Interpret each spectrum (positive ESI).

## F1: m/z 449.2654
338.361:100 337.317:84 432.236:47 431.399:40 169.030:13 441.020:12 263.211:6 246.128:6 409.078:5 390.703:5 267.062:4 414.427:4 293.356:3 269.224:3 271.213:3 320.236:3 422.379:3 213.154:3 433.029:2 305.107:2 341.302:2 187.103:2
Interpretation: Ion formula probably C22H42O7P+. A better scan would help confirm this. Much of the strong signal is not assigned to this ion. Retention 5087 s. Collision energy 35.

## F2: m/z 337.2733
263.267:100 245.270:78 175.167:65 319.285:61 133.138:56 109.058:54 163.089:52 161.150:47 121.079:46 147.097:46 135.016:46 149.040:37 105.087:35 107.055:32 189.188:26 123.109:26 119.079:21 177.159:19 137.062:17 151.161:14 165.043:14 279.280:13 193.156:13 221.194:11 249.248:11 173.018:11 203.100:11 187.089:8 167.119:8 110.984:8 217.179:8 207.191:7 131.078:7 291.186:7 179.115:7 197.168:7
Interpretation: Ion formula probably C21H37O3+. A better scan would help confirm this. Much of the strong signal is not assigned to this ion. Retention 5092 s. Collision energy 35.

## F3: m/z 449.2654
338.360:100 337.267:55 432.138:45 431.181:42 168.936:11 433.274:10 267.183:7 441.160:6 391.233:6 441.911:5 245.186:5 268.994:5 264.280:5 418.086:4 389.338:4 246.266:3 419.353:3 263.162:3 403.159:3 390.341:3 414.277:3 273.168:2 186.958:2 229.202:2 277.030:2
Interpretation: Ion formula probably C22H42O7P+. A better scan would help confirm this. Much of the strong signal is not assigned to this ion. Retention 5089 s. Collision energy 35.

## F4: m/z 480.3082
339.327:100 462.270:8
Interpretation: Ion formula probably C23H47NO7P+. Estimated probability 0.76. The spectrum may be mixed. Retention 5085 s. Collision energy 35.
Assigned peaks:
339.327 = C22H43O2+

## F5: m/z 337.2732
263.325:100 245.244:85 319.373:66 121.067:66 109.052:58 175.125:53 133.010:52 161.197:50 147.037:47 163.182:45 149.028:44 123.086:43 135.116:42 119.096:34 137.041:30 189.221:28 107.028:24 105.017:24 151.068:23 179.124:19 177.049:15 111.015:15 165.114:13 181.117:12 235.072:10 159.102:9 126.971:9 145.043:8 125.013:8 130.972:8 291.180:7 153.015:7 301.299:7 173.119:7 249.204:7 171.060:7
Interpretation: Ion formula probably C21H37O3+. Much of the strong signal is not assigned to this ion. Retention 5088 s. Collision energy 35.

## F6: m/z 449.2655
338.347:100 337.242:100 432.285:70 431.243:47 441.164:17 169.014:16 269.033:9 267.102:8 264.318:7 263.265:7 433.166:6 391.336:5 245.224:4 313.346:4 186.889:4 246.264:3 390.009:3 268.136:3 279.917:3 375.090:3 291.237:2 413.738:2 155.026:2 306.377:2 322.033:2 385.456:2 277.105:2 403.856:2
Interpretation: Ion formula probably C22H42O7P+. A better scan would help confirm this. Much of the strong signal is not assigned to this ion. Retention 5093 s. Collision energy 35.

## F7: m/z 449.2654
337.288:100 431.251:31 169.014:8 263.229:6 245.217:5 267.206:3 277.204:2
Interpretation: Ion formula probably C22H42O7P+. A better scan would help confirm this. Retention 5088 s. Collision energy 35.

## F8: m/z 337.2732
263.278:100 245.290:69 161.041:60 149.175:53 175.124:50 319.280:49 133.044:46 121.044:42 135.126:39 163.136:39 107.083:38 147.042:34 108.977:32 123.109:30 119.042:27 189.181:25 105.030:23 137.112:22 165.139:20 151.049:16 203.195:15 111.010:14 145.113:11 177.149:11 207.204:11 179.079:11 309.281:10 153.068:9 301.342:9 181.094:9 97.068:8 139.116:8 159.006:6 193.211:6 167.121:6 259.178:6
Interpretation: Ion formula probably C21H37O3+. A better scan would help confirm this. Much of the strong signal is not assigned to this ion. Retention 5084 s. Collision energy 35.

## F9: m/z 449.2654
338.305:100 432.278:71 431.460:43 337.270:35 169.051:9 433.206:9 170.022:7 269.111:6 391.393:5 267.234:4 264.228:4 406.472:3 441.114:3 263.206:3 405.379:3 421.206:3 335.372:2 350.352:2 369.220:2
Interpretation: Ion formula probably C22H42O7P+. A better scan would help confirm this. Much of the strong signal is not assigned to this ion. Retention 5091 s. Collision energy 35.

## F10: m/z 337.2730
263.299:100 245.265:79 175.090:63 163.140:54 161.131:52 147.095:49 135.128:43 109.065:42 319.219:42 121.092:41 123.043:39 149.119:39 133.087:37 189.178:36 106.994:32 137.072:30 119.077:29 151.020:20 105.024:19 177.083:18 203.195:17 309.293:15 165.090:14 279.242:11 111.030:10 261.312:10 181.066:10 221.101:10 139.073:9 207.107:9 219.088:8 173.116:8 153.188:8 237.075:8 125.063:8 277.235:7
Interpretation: Ion formula probably C21H37O3+. A better scan would help confirm this. Much of the strong signal is not assigned to this ion. Retention 5086 s. Collision energy 35.

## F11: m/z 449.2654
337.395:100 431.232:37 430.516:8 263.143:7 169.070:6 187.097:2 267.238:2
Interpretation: Ion formula probably C22H42O7P+. A better scan would help confirm this. Much of the strong signal is not assigned to this ion. Retention 5086 s. Collision energy 35.

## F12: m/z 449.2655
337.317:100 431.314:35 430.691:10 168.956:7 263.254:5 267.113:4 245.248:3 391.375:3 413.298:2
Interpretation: Ion formula probably C22H42O7P+. A better scan would help confirm this. Much of the strong signal is not assigned to this ion. Retention 5092 s. Collision energy 35.

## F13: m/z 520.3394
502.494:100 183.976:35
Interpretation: Ion formula probably C26H51NO7P+. Much of the strong signal is not assigned to this ion. Retention 5085 s. Collision energy 35.

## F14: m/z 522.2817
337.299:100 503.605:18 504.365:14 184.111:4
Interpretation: Tentative formulas, best first: C24H45NO9P+ (score 0.36, explains 57%). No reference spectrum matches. Retention 5085 s. Collision energy 35.

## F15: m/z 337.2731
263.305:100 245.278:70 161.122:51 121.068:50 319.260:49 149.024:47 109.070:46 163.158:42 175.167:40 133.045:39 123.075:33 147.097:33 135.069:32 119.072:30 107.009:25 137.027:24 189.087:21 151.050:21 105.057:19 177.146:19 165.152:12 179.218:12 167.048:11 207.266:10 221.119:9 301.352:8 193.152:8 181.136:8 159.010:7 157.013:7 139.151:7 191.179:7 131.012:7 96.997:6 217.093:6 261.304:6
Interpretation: Ion formula probably C21H37O3+. A better scan would help confirm this. Much of the strong signal is not assigned to this ion. Retention 5090 s. Collision energy 35.

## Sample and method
Listed for the study as a whole: Petroselinum crispum, blank sample
Acquired on: LTQ-FT (Thermo Fisher Scientific)
Sample: treatment: cultivation shelf grown, 34S labeled; tissue: shoot; cultivar: Paramount
Project: LC-MS analysis of parsley
Accession: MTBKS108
